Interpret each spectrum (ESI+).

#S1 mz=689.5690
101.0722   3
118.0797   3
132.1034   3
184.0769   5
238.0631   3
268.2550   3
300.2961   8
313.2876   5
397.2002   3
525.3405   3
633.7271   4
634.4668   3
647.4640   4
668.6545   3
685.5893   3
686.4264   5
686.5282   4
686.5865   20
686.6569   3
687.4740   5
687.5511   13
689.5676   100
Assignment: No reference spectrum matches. No formula scored well. Fragments with one fitting formula: 132.1034 C6H14NO2+, 101.0722 C4H9N2O+. Eluted at 813 s.

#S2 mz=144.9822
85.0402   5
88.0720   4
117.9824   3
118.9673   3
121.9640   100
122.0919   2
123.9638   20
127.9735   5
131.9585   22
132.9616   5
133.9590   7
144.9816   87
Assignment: Reads as inorganic or metal-containing ion. Eluted at 817 s.

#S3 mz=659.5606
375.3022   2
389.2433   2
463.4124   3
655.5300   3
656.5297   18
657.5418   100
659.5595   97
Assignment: Tentative composition C42H75O5+. This scan alone may not settle the call. Eluted at 806 s.

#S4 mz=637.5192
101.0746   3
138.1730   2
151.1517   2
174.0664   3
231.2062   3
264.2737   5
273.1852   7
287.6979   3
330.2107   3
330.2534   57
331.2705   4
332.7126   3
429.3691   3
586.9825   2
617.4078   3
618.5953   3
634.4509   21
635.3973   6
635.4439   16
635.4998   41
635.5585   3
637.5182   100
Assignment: Tentative composition C40H70NaO4+. This ion alone may not settle the call. Eluted at 819 s.

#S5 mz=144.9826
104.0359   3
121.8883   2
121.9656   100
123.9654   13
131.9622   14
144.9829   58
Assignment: The ion is C2H7ClO3P+. This scan alone may not settle the call. Much of the strong signal is not assigned to this ion. Eluted at 819 s.

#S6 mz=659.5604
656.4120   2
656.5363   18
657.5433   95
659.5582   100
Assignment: Reads as inorganic or metal-containing ion. This scan alone may not settle the call. Eluted at 811 s.

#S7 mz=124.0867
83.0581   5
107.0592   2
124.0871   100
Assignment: The ion is C6H10N3+. This scan alone may not settle the call. Eluted at 820 s.

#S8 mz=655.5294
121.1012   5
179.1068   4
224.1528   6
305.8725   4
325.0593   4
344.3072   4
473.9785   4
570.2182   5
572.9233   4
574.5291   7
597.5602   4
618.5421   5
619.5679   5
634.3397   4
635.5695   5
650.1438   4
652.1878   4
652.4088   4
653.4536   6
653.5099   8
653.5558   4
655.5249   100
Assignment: Tentative composition C42H71O5+. This ion alone may not settle the call. Eluted at 810 s.

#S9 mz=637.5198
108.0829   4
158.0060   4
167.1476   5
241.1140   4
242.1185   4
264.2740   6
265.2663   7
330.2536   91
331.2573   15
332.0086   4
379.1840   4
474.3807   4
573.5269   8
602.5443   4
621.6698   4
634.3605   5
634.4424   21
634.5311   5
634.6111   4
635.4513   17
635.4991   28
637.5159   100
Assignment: Tentative composition C40H70NaO4+. This ion alone may not settle the call. Eluted at 822 s.

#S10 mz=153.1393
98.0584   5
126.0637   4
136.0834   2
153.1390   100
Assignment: Tentative composition C9H17N2+. This scan alone may not settle the call. Eluted at 816 s.

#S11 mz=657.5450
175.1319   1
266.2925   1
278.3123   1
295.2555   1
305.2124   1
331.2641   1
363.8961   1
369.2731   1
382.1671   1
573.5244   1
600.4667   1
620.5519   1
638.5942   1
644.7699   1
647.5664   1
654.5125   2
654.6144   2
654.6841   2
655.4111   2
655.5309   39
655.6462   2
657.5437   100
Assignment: Tentative composition C40H74NaO5+. This scan alone may not settle the call. Eluted at 804 s.

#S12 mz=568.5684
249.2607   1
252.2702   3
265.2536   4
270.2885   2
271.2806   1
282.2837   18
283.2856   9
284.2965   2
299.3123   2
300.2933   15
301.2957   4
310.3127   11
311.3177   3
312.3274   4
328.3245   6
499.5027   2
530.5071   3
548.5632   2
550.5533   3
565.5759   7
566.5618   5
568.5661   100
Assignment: Tentative composition C36H74NO3+. This scan alone may not settle the call. Eluted at 805 s.

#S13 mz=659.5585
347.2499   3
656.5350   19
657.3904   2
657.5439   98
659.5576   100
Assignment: Reads as inorganic or metal-containing ion. This scan alone may not settle the call. Eluted at 812 s.

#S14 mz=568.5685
129.0888   3
163.1595   3
165.0764   3
165.1644   4 <C12H21+>
226.2552   3
264.2708   3 <C18H34N+>
265.2502   3 <C18H33O+>
280.3005   3 <C19H38N+>
282.2793   29 <C18H36NO+>
283.2858   8
284.3033   6
300.2909   42 <C18H38NO2+>
301.2977   6
310.3127   11 <C20H40NO+>
313.3343   2
328.3229   6 <C20H42NO2+>
423.6835   3
525.4533   2
547.5100   3
565.5692   16
566.5683   19
568.5674   100 <C36H74NO3+ (precursor)>
Assignment: Tentative composition C36H74NO3+. This scan alone may not settle the call. Eluted at 806 s.

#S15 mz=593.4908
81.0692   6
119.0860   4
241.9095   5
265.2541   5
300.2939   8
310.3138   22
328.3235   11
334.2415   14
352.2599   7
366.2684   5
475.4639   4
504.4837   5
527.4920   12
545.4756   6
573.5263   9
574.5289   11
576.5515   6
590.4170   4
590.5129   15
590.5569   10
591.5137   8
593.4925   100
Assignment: Tentative composition C38H66NaO3+. This ion alone may not settle the call. Eluted at 811 s.

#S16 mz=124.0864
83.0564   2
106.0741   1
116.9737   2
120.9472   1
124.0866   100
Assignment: The ion is C6H10N3+. This scan alone may not settle the call. Eluted at 808 s.

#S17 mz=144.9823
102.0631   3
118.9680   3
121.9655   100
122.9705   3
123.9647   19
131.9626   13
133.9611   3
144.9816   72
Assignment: Reads as inorganic or metal-containing ion. Eluted at 818 s.

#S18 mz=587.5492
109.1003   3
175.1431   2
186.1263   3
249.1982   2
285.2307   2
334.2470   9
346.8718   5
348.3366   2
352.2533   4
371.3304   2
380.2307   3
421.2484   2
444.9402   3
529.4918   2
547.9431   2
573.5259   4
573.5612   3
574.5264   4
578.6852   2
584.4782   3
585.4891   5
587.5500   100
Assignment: The ion is C36H72N2NaO2+. This ion alone may not settle the call. Eluted at 807 s.

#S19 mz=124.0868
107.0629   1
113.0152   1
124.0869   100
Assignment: The ion is C6H10N3+. This scan alone may not settle the call. Eluted at 811 s.

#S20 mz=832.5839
86.0964   14 <C5H12N+>
117.0893   7 <C6H13O2+>
146.9799   12
184.0741   48
216.9258   12
269.2522   8
467.3185   7
496.8407   7
510.2546   7 <C24H42NNaO7P+>
529.3516   8
561.5677   7
649.5262   28
650.5280   20
651.5068   7
658.9436   9
773.5138   44 <C43H75NaO8P+ (loss of C3H9N)>
774.5272   15
775.5361   7
776.6088   33
777.5865   14 <C46H82O7P+ (loss of H2NNaO)>
828.7923   7
832.5855   100 <C46H84NNaO8P+ (precursor)>
Assignment: Tentative composition C46H84NNaO8P+. Eluted at 806 s.

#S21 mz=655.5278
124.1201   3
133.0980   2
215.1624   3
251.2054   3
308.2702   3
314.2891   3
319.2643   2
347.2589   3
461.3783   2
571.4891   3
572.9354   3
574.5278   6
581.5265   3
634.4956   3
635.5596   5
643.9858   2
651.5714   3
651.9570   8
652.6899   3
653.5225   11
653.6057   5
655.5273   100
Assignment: Tentative composition C37H71N2O7+. This scan alone may not settle the call. Eluted at 807 s.

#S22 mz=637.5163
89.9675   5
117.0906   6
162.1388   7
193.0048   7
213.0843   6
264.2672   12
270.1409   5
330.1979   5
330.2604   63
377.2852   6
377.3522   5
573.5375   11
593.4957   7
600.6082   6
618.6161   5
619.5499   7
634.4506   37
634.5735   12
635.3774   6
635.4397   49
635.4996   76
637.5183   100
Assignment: Tentative composition C40H70NaO4+. This ion alone may not settle the call. Eluted at 820 s.

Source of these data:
MS platform: maXis
This injection: run type: blank
Project: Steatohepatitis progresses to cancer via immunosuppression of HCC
